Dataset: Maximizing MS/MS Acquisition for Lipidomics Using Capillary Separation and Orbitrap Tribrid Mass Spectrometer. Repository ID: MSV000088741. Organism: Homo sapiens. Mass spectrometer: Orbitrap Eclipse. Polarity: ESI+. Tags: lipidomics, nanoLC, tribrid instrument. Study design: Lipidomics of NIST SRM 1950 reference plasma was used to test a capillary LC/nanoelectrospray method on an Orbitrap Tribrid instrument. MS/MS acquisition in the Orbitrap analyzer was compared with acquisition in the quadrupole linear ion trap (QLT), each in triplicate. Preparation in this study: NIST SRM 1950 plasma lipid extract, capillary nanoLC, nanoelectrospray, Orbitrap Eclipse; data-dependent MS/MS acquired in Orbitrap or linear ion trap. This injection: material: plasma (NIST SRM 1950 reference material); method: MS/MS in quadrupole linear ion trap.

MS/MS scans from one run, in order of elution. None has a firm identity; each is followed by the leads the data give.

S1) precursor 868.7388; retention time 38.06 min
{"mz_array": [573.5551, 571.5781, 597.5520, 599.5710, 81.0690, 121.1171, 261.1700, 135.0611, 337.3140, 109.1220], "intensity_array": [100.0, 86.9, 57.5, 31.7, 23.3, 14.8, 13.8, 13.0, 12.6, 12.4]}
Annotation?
Tentative composition C55H98NO6+.

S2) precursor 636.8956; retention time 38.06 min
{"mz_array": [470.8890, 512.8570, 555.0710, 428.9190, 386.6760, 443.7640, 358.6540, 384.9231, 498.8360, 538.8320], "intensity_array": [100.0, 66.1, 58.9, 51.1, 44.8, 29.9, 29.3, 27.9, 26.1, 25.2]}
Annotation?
Likely inorganic or metal-containing ion.

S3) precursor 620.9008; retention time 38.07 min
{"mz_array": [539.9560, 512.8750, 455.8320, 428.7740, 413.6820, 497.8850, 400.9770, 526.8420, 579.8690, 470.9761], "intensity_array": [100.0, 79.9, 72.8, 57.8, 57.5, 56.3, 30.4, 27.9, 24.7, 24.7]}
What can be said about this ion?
Likely inorganic or metal-containing ion.

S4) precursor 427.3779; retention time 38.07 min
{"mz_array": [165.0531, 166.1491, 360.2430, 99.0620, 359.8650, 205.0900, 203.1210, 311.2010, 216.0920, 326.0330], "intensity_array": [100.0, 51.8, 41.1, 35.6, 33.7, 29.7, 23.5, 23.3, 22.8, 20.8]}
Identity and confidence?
Tentative composition C26H51O4+. This scan alone may not settle the call. Much of the strong signal is not assigned to this ion.

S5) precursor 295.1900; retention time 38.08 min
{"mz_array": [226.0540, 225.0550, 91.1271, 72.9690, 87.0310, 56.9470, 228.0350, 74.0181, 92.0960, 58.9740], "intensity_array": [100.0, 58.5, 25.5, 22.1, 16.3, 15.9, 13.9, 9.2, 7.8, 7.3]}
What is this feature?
Likely siloxane background ion. This scan alone may not settle the call.

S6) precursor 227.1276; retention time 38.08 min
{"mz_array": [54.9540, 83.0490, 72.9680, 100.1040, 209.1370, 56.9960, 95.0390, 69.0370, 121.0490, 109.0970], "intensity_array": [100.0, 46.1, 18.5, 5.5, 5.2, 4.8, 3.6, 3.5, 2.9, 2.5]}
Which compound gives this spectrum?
Composition C12H19O4+; not identified further. This scan alone may not settle the call. Much of the strong signal is not assigned to this ion.

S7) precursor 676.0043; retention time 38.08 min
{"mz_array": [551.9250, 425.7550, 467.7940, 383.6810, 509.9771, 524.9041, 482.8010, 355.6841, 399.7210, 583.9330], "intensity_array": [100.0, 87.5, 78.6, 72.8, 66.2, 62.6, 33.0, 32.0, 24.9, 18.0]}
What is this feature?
Likely inorganic or metal-containing ion.

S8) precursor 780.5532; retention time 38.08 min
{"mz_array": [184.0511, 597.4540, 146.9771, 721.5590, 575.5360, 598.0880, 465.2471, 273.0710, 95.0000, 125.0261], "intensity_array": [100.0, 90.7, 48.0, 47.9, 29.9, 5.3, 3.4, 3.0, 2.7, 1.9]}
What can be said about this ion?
Tentative composition C44H79NO8P+.
Peak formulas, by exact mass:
  597.4540 = C41H59NO2+•
  575.5360 = C38H71O3+

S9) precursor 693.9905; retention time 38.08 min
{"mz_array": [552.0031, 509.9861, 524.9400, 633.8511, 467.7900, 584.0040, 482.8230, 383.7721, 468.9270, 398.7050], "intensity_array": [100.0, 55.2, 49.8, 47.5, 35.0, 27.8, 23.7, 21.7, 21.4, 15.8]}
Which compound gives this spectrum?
Likely inorganic or metal-containing ion.

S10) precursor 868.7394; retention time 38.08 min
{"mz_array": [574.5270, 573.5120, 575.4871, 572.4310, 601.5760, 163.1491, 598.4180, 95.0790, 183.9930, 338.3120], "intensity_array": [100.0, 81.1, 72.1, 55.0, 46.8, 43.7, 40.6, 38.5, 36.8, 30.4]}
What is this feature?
Tentative composition C55H98NO6+.

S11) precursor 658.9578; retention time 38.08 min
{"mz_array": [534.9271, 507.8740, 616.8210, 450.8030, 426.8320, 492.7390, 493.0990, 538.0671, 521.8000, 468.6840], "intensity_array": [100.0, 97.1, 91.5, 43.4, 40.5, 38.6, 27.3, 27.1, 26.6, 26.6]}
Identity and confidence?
Likely inorganic or metal-containing ion.

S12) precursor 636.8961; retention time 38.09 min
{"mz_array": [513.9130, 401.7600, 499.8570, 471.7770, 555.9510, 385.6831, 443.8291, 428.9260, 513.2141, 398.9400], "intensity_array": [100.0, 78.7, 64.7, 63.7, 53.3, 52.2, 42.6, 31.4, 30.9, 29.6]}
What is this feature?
Likely inorganic or metal-containing ion.

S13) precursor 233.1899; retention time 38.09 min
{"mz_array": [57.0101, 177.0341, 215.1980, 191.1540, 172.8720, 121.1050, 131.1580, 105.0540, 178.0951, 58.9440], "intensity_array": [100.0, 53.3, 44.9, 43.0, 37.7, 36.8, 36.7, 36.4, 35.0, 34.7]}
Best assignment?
Tentative composition C16H25O+. Much of the strong signal is not assigned to this ion.

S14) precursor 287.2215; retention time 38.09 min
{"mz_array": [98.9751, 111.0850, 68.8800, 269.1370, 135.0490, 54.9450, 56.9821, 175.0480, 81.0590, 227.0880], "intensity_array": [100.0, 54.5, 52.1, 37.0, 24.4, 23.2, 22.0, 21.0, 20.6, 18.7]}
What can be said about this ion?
Tentative composition C16H31O4+. Much of the strong signal is not assigned to this ion.

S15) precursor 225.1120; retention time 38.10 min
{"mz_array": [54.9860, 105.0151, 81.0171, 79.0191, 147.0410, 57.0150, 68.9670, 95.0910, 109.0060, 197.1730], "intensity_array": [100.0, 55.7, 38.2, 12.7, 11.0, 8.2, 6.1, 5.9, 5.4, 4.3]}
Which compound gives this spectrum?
Composition C12H17O4+; not identified further. This scan alone may not settle the call.

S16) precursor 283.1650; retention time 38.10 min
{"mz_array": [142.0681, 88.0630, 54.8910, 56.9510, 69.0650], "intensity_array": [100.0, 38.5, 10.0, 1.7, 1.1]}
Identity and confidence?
Tentative composition C14H23N2O4+. This scan alone may not settle the call. Much of the strong signal is not assigned to this ion.

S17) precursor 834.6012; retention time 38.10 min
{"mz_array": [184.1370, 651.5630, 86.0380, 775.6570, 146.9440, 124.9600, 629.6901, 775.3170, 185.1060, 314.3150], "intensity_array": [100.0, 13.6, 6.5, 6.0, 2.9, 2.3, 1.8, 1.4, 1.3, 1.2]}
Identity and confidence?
Tentative composition C48H85NO8P+.

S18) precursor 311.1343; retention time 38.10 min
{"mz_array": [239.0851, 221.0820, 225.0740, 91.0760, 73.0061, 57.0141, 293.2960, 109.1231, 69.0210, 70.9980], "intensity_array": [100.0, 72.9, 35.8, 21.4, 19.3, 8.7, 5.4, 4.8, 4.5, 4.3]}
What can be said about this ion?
Likely siloxane background ion. This scan alone may not settle the call.

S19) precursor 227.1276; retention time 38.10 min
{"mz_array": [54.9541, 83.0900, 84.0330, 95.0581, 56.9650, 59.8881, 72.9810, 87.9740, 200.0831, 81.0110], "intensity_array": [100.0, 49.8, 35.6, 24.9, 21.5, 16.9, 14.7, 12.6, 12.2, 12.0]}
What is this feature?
Composition C12H19O4+; not identified further. This scan alone may not settle the call. Much of the strong signal is not assigned to this ion.

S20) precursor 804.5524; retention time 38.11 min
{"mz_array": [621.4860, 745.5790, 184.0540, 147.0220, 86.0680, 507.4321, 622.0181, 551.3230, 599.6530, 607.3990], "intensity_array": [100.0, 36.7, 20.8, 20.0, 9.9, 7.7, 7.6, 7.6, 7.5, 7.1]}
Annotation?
Tentative composition C44H80NNaO8P+.
Peak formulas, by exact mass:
  621.4860 = C41H65O4+

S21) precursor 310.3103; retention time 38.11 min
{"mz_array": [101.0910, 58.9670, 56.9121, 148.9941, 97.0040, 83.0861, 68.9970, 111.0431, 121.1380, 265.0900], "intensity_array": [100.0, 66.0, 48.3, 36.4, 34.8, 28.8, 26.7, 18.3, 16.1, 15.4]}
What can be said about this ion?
Tentative composition C20H40NO+. Much of the strong signal is not assigned to this ion.

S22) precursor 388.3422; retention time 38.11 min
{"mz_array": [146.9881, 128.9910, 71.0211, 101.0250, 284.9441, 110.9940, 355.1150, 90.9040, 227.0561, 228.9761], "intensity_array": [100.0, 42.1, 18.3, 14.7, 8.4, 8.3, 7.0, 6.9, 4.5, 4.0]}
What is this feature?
Tentative composition C22H46NO4+. Much of the strong signal is not assigned to this ion.

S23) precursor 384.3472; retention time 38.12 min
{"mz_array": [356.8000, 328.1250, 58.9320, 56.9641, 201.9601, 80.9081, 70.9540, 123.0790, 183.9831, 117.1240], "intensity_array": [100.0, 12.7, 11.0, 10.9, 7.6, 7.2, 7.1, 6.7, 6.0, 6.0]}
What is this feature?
Tentative composition C23H46NO3+. This scan alone may not settle the call. Much of the strong signal is not assigned to this ion.

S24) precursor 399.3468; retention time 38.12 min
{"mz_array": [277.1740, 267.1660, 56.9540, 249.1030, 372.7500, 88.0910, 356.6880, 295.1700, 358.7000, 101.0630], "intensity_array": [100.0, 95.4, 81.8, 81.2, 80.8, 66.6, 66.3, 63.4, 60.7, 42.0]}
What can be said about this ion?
No confident match or formula.

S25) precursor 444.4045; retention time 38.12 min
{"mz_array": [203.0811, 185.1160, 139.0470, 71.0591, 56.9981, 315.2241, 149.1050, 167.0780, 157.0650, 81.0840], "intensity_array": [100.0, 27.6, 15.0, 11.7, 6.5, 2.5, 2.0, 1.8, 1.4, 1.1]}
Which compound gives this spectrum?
Tentative composition C26H54NO4+. Much of the strong signal is not assigned to this ion.

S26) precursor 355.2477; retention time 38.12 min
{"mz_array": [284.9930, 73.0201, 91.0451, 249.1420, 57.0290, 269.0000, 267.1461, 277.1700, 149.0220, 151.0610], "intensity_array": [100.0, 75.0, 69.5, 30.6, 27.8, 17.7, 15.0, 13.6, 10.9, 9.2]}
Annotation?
Likely siloxane background ion. This scan alone may not settle the call.

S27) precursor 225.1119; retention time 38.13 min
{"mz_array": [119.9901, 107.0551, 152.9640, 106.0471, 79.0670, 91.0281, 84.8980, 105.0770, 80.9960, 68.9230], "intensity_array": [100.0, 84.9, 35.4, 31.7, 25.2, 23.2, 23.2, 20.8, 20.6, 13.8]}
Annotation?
Composition C12H17O4+; not identified further. This scan alone may not settle the call. Much of the strong signal is not assigned to this ion.

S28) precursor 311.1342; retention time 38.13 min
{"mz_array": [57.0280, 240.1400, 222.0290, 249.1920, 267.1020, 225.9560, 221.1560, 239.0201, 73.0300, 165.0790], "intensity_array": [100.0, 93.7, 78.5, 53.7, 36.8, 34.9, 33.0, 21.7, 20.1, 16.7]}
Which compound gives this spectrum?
Likely siloxane background ion. This scan alone may not settle the call.

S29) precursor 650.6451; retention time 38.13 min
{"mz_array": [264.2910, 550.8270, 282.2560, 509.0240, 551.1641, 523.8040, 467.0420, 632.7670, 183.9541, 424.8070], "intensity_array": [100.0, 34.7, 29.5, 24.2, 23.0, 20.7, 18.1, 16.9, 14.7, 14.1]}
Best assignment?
Tentative composition C42H84NO3+. Much of the strong signal is not assigned to this ion.

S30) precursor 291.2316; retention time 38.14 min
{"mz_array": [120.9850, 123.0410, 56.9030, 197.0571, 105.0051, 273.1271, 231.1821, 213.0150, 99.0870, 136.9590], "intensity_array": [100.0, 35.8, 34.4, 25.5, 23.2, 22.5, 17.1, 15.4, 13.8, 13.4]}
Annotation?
Unassigned.
